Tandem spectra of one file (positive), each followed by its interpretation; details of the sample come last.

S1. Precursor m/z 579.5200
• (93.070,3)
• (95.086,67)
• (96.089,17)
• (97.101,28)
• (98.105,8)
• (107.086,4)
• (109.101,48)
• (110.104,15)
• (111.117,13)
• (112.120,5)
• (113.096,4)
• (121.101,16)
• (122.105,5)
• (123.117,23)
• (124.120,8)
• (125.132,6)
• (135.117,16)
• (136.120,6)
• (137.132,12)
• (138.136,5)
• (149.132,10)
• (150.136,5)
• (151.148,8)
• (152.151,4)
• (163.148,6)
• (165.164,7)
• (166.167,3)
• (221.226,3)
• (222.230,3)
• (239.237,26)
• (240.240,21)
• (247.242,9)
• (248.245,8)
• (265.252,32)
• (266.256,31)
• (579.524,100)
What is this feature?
Small ions: 165.164 C12H21+, 163.148 C12H19+, 151.148 C11H19+, 149.132 C11H17+, 137.132 C10H17+, 135.117 C10H15+, 125.132 C9H17+, 123.117 C9H15+, 121.101 C9H13+, 111.117 C8H15+, 109.101 C8H13+, 107.086 C8H11+, 97.101 C7H13+, 95.086 C7H11+. Observed at 49.8 min.

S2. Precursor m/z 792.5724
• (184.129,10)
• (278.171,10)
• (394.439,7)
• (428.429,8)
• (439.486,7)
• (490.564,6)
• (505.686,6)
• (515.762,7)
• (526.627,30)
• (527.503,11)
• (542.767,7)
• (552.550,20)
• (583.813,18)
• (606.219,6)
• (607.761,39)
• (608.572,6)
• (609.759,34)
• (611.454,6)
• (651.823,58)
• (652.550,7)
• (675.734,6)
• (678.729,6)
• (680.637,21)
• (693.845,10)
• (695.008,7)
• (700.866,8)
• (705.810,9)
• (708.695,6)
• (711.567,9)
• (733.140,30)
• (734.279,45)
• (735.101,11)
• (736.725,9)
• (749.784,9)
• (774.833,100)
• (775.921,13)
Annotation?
Tentative composition C42H83NO10P+. Much of the strong signal is not assigned to this ion. Observed at 49.9 min.

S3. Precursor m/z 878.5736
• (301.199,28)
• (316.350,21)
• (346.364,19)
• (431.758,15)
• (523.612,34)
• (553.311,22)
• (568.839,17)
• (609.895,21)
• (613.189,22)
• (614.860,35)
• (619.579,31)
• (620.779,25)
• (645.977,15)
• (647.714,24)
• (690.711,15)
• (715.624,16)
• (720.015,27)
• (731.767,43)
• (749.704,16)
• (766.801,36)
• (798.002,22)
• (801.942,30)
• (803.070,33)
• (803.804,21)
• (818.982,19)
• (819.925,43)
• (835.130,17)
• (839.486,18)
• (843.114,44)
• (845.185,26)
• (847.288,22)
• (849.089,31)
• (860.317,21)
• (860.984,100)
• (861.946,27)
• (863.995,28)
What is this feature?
Tentative composition C45H85NO13P+. Much of the strong signal is not assigned to this ion. Observed at 49.8 min.

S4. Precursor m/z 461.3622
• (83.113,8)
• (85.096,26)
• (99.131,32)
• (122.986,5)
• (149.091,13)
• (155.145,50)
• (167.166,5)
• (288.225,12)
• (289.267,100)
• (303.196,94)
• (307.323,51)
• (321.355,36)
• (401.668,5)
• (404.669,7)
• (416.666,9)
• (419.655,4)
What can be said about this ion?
Composition C29H49O4+; not identified further. This scan alone may not settle the call. Much of the strong signal is not assigned to this ion. Observed at 49.7 min.

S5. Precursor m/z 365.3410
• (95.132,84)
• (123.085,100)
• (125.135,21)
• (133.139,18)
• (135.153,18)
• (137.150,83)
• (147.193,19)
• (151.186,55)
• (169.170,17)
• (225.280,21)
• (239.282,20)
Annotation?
Composition C24H45O2+; not identified further. This scan alone may not settle the call. Much of the strong signal is not assigned to this ion. Observed at 49.7 min.

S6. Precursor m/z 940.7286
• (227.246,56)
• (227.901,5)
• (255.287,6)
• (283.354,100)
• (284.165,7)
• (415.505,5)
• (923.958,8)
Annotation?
Composition C50H102NO14+; not identified further. This scan alone may not settle the call. Much of the strong signal is not assigned to this ion. Observed at 49.7 min.

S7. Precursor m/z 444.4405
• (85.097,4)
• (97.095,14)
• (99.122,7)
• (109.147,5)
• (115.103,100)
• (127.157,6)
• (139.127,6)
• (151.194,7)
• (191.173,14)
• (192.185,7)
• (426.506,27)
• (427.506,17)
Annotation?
Tentative composition C27H58NO3+. Much of the strong signal is not assigned to this ion. Observed at 49.7 min.

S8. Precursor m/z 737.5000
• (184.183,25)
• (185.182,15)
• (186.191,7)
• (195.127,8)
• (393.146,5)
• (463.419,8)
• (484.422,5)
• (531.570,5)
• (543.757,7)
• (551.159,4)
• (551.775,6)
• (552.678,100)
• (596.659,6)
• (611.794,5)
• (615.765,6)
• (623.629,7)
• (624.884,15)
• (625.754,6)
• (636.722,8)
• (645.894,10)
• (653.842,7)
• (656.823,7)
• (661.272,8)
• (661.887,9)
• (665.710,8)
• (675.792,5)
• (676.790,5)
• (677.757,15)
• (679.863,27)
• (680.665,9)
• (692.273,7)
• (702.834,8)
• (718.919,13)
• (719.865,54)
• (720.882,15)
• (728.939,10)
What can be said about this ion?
Tentative composition C37H74N2O10P+. This scan alone may not settle the call. Much of the strong signal is not assigned to this ion. Observed at 49.9 min.

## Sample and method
Sample origin: Homo sapiens
Acquired on: LTQ Orbitrap Velos
Sample: material: primary human airway epithelial cells; treatment: icMERS-CoV infection; time: 36 h; method: lipidomics LC-MS/MS positive mode, HSS T3 column, LTQ Orbitrap Velos
Title: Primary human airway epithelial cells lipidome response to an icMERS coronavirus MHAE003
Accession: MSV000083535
